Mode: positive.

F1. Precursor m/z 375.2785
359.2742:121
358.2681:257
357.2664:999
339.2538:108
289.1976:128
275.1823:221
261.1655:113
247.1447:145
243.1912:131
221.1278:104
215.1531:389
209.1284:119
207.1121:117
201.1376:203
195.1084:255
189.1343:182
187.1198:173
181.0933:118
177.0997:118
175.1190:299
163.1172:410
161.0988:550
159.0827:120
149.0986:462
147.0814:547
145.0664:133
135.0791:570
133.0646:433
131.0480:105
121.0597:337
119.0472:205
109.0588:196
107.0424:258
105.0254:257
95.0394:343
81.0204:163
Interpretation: Precursor loses H2O to 357.2664. Tentative formulas, best first: C18H39N4O2S+ (score 0.27, explains 68%). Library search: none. It comes off at 4.6 min.

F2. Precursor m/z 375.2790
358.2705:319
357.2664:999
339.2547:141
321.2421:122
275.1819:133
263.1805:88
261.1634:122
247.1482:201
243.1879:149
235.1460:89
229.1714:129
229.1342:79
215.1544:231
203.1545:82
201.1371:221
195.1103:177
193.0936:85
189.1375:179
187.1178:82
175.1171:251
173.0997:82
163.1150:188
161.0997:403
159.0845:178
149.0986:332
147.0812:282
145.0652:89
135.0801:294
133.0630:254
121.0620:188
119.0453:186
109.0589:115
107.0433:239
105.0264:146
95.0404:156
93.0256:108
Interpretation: Precursor loses H2O to 357.2664, 2 H2O to 339.2547. Formula: undetermined. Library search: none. It comes off at 4.6 min.

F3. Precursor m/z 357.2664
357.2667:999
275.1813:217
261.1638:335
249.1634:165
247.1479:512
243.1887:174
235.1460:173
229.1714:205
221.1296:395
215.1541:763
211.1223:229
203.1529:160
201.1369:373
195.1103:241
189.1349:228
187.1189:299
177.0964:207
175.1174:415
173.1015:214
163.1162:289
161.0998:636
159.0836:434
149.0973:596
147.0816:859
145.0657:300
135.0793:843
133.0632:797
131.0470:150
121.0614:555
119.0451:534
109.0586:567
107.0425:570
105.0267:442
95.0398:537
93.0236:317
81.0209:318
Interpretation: Low-mass fragments fit 149.0973 C10H13O+. Formula: undetermined. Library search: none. It comes off at 4.7 min.

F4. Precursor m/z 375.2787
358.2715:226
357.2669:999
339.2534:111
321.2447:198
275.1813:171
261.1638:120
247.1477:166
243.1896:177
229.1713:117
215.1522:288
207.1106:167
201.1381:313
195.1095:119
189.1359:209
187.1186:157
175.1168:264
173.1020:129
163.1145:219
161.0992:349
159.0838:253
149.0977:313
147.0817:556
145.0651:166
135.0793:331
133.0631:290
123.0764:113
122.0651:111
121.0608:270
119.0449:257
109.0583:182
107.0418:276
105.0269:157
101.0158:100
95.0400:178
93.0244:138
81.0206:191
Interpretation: Precursor loses H2O to 357.2669, 3 H2O to 321.2447. Low-mass fragments fit 173.1020 C6H13N4O2+. Formula: undetermined. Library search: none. It comes off at 4.7 min.

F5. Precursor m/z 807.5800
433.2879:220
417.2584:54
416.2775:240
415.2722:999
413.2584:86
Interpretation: Best ion formula, uncertain: C48H80NaO8+. A better scan would help confirm this. Confidence 0.79. It comes off at 4.7 min.
Fragment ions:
- 415.2722: C22H39O7+
Chance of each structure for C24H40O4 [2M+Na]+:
- CC(CCC(=O)O)C1CCC2C3CCC4CC(O)CCC4(C)C3C(O)CC12C 0.04
- Hyodeoxycholic acid, CC(CCC(=O)O)C1CCC2C3CC(O)C4CC(O)CCC4(C)C3CCC12C 0.04
- Deoxycholic acid, CC(CCC(=O)O)C1CCC2C3CCC4CC(O)CCC4(C)C3CC(O)C12C 0.03
- COC(=O)CC(C)C1CCC2C3C(O)CC4CC(O)CCC4(C)C3CCC12C 0.03
- other 0.86

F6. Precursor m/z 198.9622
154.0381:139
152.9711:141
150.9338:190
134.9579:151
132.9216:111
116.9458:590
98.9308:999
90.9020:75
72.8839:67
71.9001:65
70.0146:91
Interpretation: Likely inorganic or metal-containing ion. Confidence 0.80. It comes off at 4.9 min.

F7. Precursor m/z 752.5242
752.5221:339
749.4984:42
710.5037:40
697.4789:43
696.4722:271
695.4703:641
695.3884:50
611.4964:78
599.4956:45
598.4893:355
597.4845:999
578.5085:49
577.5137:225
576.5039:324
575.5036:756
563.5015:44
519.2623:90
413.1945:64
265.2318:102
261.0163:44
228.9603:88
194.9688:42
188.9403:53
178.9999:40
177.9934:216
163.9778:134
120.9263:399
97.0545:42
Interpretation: Best ion formula, uncertain: C40H76NNaO8P+. It comes off at 6.0 min.
Fragment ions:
- 194.9688: C4H4O7P+
- 710.5037: C38H74NNaO7P+ (C2H2O lost)
- 752.5221: precursor

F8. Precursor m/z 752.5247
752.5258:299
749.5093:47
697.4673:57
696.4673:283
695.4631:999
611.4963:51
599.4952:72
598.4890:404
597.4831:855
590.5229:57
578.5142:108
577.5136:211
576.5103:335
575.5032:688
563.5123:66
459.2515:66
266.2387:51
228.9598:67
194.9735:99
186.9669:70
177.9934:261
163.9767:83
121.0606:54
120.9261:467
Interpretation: Best ion formula, uncertain: C40H76NNaO8P+. It comes off at 6.0 min.
Fragment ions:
- 695.4631: C37H69NaO8P+ (C3H7N lost)
- 752.5258: precursor

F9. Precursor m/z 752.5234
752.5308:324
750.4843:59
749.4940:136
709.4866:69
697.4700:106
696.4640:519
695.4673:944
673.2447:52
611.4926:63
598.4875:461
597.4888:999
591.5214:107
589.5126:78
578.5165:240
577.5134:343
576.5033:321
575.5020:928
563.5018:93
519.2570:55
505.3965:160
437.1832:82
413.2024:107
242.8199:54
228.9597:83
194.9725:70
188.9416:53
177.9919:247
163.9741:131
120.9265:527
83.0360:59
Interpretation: Best ion formula, uncertain: C40H76NNaO8P+. It comes off at 6.1 min.
Fragment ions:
- 163.9741: C3H3NO5P+
- 695.4673: C37H69NaO8P+ (C3H7N lost)

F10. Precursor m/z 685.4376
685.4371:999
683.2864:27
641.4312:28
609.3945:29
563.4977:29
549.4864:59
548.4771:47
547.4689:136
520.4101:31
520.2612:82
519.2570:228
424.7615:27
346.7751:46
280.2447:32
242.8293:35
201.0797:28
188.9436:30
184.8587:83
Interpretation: Best ion formula, uncertain: C42H63NaO4P+. This ion alone may not settle the call. It comes off at 6.4 min.

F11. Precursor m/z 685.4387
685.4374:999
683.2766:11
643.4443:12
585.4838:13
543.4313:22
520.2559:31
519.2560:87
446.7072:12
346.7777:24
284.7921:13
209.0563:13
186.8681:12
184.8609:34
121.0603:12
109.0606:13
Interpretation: Composition C42H63NaO4P+; not identified further. This ion alone may not settle the call. It comes off at 6.6 min.

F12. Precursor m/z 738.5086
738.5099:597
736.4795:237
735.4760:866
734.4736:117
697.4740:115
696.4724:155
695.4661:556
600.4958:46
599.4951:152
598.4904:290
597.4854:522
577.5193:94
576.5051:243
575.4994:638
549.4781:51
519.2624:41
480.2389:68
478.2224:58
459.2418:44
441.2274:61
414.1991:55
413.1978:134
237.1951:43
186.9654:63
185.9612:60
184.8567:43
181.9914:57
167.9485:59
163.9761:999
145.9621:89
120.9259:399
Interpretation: Best ion formula, uncertain: C41H73NO8P+. It comes off at 7.0 min.

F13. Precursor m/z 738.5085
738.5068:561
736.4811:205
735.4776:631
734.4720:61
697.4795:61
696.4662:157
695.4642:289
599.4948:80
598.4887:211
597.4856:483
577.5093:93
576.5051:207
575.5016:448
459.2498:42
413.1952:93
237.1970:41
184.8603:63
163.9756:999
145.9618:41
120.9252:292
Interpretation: Tentatively the lipid PE 36:5 (C41H72NO8P, [M+H]+). Confidence 0.57. It comes off at 7.1 min.
Fragment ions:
- 163.9756: C3H3NO5P+
- 459.2498: C23H40O7P+
- 575.5016: C37H67O4+ (C4H6NO4P lost)
- 695.4642: C39H68O8P+ (C2H5N lost)
- 697.4795: C39H70O8P+ (C2H3N lost)
- 738.5068: precursor

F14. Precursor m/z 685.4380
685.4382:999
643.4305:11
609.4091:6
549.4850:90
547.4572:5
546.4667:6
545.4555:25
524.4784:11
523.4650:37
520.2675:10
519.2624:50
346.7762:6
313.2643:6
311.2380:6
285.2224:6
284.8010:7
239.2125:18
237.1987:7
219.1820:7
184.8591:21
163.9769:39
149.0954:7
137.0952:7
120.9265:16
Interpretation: Best ion formula, uncertain: C42H63NaO4P+. This ion alone may not settle the call. It comes off at 7.1 min.

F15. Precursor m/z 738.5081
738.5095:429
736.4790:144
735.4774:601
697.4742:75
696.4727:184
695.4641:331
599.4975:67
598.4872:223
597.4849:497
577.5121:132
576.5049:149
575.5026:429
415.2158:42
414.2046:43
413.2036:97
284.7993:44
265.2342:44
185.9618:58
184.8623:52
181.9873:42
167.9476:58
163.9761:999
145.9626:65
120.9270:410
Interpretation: Best ion formula, uncertain: C41H73NO8P+. It comes off at 7.1 min.

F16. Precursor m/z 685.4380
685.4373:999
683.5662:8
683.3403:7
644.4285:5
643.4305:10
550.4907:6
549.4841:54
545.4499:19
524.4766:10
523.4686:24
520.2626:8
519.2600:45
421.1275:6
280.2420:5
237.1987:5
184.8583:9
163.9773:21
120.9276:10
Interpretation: Best ion formula, uncertain: C42H63NaO4P+. This ion alone may not settle the call. It comes off at 7.1 min.

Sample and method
Species: Paenibacillus peoriae
Mass spectrometer: impact HD
Preparation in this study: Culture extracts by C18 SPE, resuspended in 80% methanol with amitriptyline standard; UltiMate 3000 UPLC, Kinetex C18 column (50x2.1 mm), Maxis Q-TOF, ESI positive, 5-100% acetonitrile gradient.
Sample metadata: extract: methanol; strain: DSM 8320; medium: DSMZ medium 514; setting: growth temperature 28 C
Project: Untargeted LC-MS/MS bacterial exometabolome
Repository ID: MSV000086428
